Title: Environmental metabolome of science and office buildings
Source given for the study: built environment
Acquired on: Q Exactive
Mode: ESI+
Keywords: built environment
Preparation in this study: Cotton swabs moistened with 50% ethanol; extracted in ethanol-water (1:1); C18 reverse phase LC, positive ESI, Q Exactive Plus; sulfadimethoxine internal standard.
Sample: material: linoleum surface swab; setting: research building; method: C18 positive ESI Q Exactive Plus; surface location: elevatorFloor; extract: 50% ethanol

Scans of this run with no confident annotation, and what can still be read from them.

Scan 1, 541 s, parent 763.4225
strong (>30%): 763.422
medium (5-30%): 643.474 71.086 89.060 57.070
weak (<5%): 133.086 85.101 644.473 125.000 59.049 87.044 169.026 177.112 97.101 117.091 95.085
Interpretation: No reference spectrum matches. Formula: undetermined. Fragments with one fitting formula: 133.086 C6H13O3+, 97.101 C7H13+, 89.060 C4H9O2+, 87.044 C4H7O2+, 85.101 C6H13+, 71.086 C5H11+, 59.049 C3H7O+, 57.070 C4H9+.

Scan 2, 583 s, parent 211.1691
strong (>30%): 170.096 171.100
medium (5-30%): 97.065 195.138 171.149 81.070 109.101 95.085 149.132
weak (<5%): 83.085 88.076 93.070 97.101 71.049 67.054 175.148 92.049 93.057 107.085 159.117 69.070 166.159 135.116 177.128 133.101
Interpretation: Likely formula C13H22O2 ([M+H]+, ion C13H23O2+). Some main peaks are unassigned, so the spectrum may be mixed.

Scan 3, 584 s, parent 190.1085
strong (>30%): 149.023 149.082 [C7H9N4+ loss of C2H3N] 190.109 [precursor] 148.087 [C8H10N3+ loss of CH2N2]
medium (5-30%): 107.060 [C6H7N2+ loss of C3H5N3] 121.966 108.056 [C5H6N3+ loss of C4H6N2] 173.082 [C9H9N4+ loss of NH3] 144.982 172.087 150.089 122.071 [C6H8N3+ loss of C3H4N2] 150.066 108.904 67.029 [C3H3N2+ loss of C6H9N3] 80.049 [C5H6N+ loss of C4H6N4] 163.098 [C8H11N4+ loss of HCN] 150.026 149.930
weak (<5%): 173.132 109.076 [C6H9N2+ loss of C3H3N3] 147.066 [C7H7N4+ loss of C2H5N] 69.986 83.060 124.087 81.045 150.102 107.086 110.071 133.101 149.058 121.075
Interpretation: The ion is C9H12N5+.

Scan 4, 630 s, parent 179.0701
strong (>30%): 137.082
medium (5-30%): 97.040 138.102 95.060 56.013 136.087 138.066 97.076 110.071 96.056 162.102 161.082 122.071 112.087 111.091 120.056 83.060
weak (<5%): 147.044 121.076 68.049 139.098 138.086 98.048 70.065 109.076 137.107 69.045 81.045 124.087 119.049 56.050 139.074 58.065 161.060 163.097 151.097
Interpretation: Best ion formula, uncertain: C10H11O3+. This spectrum alone may not be enough to confirm it. Some main peaks are unassigned, so the spectrum may be mixed.

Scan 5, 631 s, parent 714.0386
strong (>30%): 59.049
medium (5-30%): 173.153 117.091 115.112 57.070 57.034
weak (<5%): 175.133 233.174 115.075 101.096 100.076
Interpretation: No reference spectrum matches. Formula: undetermined. Fragments with one fitting formula: 173.153 C10H21O2+, 117.091 C6H13O2+, 115.112 C7H15O+, 59.049 C3H7O+, 57.070 C4H9+, 57.034 C3H5O+.

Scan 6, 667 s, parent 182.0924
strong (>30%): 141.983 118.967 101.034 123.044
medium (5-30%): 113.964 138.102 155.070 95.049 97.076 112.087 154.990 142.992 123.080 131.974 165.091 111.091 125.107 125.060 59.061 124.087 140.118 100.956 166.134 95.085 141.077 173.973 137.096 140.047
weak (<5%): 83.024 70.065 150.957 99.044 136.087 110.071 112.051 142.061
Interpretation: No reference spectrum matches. Formula: undetermined. Neutral losses: CO2 to 138.102. Fragments with one fitting formula: 155.070 C8H11O3+, 141.077 C5H9N4O+, 138.102 C7H12N3+, 137.096 C9H13O+, 125.060 C7H9O2+, 124.087 C6H10N3+, 123.080 C8H11O+, 123.044 C7H7O2+, 112.087 C5H10N3+, 111.091 C6H11N2+, 101.034 C3H5N2O2+, 97.076 C5H9N2+, 95.049 C6H7O+, 59.061 C2H7N2+.

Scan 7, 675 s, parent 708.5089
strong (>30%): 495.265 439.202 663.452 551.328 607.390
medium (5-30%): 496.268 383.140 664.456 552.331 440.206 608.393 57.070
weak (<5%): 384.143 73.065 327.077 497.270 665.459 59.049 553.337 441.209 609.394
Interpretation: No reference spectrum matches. Formula candidates: C46H66N3O3+, score 0.11. Neutral losses: C2H7N to 663.452. Fragments with one fitting formula: 57.070 C4H9+.

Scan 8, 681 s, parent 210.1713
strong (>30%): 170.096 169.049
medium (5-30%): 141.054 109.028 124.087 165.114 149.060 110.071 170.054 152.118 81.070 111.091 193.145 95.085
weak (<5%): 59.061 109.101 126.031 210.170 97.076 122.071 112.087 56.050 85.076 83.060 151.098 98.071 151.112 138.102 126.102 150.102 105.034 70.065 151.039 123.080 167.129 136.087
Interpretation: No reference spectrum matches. Formula: undetermined. Fragments with one fitting formula: 165.114 C8H13N4+, 152.118 C8H14N3+, 124.087 C6H10N3+, 111.091 C6H11N2+, 110.071 C5H8N3+.
